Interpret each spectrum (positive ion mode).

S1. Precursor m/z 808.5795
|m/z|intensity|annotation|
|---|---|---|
|46.0638|3||
|101.0593|5|C5H9O2+|
|184.0723|14||
|185.0715|9||
|206.0166|8||
|362.9194|6||
|527.1618|4||
|577.5200|11|C37H69O4+|
|578.5180|2||
|625.5068|6||
|626.5185|3||
|626.9659|3||
|672.6264|2|C42H83NNaO3+|
|726.9501|3||
|748.5831|5||
|749.5067|10|C41H75NaO8P+ loss of C3H9N|
|781.2637|3||
|808.5851|100|C44H84NNaO8P+ (precursor)|
Identity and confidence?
Tentative composition C44H84NNaO8P+. Class: Glycerophospholipids. (p = 0.60).

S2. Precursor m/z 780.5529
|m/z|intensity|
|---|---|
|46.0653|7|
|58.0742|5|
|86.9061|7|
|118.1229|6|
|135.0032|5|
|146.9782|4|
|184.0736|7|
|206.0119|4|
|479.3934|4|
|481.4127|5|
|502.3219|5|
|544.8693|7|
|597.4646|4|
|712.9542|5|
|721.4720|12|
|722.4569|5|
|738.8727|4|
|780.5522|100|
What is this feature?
Tentative composition C44H79NO8P+.

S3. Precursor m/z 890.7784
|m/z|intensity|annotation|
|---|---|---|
|95.0840|10||
|97.1007|10|C7H13+|
|169.0963|7||
|261.2546|10||
|315.1945|9|C20H27O3+|
|316.1979|8||
|359.2526|9||
|571.4682|17||
|575.4946|19||
|576.5004|8||
|577.5229|9||
|578.5272|7||
|591.4999|100|C37H67O5+|
|592.4969|11||
|593.5065|10||
|603.5350|31|C39H71O4+|
|617.5128|39|C39H69O5+|
|831.5518|6||
What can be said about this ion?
Tentative composition C55H104NO7+.

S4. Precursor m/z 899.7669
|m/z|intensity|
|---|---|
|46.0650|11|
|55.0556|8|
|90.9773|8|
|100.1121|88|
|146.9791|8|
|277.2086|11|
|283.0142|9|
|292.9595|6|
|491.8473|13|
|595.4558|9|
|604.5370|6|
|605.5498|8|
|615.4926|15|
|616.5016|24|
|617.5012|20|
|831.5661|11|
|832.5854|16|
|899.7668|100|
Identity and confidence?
Small ions: 100.1121 C6H14N+, 46.0650 C2H8N+. No confident formula. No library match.

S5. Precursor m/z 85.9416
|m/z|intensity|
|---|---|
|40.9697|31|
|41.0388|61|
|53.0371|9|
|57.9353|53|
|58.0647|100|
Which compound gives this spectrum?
No confident formula. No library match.

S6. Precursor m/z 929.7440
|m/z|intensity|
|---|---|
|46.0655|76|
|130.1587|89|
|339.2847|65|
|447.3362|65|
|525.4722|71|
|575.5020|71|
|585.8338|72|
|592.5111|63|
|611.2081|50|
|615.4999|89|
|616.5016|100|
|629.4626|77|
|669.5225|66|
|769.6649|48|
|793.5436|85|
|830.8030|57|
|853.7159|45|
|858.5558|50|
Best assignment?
Small ions: 130.1587 C8H20N+, 46.0655 C2H8N+. No confident formula. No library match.

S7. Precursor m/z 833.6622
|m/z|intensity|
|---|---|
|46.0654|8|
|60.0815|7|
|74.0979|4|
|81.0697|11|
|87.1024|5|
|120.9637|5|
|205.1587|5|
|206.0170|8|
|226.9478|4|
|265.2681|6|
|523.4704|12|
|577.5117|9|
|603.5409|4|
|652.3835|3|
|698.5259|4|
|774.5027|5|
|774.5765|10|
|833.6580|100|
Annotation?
Small ions: 81.0697 C6H9+, 60.0815 C3H10N+, 46.0654 C2H8N+. No confident formula. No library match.

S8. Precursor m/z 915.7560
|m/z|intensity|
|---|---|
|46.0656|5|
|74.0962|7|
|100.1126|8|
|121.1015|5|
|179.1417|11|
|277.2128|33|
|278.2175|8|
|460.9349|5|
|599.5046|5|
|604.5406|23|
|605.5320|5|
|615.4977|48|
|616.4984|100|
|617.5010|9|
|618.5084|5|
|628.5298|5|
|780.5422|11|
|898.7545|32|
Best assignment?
Small ions: 121.1015 C9H13+, 100.1126 C6H14N+, 74.0962 C4H12N+, 46.0656 C2H8N+. No confident formula. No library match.

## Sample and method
Source: Homo sapiens
MS platform: 6545 Q-TOF LC/MS
Study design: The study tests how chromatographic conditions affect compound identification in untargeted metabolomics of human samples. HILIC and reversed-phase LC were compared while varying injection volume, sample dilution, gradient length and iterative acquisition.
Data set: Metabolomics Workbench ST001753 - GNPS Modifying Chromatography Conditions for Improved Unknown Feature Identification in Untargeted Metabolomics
Keywords: GNPS
